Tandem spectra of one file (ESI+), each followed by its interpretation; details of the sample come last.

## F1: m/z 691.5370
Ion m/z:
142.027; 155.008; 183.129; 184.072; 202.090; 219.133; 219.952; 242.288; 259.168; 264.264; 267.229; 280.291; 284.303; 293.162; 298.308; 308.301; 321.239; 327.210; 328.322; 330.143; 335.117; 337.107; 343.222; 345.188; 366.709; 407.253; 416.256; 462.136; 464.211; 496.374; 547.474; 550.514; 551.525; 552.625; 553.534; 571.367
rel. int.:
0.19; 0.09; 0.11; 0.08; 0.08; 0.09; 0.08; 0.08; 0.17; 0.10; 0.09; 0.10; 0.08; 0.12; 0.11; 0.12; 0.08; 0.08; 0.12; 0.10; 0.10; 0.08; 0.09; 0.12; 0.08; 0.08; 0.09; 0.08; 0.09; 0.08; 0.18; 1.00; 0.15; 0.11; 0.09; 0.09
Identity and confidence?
Mass differences fit C2H8NO4P to 550.514. Tentative formulas, best first: C37H76N2O7P+ 0.24. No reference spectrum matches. Observed at 482 s.

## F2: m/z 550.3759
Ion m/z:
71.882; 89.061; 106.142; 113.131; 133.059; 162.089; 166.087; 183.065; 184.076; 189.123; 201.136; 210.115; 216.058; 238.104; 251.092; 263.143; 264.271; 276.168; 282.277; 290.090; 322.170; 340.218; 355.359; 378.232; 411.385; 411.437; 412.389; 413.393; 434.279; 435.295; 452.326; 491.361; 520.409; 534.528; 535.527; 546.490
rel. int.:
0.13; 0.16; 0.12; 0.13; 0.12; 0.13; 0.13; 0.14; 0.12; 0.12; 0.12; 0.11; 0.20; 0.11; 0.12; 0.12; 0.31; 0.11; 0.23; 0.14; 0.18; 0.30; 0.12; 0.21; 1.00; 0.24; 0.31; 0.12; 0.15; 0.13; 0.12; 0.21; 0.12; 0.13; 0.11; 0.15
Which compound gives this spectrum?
Fragments with one fitting formula: 113.131 C8H17+, 89.061 C4H9O2+. No confident formula. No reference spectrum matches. Observed at 548 s.

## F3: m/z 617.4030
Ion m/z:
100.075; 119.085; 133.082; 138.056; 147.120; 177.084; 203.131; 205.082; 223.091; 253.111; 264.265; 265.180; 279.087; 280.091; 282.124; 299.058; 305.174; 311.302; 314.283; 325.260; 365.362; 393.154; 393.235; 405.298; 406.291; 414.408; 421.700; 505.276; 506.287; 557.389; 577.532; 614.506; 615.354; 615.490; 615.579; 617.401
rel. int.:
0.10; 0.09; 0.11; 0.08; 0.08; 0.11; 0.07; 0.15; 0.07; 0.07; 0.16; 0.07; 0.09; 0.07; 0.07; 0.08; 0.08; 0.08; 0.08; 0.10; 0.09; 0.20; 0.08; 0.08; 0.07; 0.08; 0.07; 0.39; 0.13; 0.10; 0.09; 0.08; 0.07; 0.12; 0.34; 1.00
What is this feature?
Fragments with one fitting formula: 138.056 C7H8NO2+, 119.085 C9H11+. No confident formula. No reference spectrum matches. Observed at 597 s.

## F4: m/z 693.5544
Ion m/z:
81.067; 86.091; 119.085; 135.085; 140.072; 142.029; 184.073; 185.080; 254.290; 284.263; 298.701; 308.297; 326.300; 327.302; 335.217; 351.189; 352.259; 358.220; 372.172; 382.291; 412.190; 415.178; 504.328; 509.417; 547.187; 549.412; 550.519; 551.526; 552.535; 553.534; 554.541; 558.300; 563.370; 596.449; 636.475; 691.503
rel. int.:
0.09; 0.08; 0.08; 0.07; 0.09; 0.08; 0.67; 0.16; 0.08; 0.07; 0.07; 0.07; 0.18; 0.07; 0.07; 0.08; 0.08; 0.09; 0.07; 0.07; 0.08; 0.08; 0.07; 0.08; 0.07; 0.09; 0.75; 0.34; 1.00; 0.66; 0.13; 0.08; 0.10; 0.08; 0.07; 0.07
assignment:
-; -; C9H11+; -; -; -; -; C9H13O4+; -; -; -; -; -; -; -; -; -; -; -; -; -; -; -; -; -; -; C35H68NO3+; -; C35H70NO3+; -; -; -; -; -; -; -
Best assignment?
The ion is C37H78N2O7P+. Class: Organic phosphoric acids and derivatives. A better scan would help confirm this. Confidence 0.95. Observed at 526 s.

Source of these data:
Organism listed for the study: Homo sapiens
Instrument: maXis
Preparation in this study: Sputum-derived communities cultured in tubes, sectioned by depth, extracted with solvent; LC-MS/MS on a Bruker maXis.
Run details: material: sputum culture section; treatment: tobramycin
Dataset: 3D WinCF Tubes
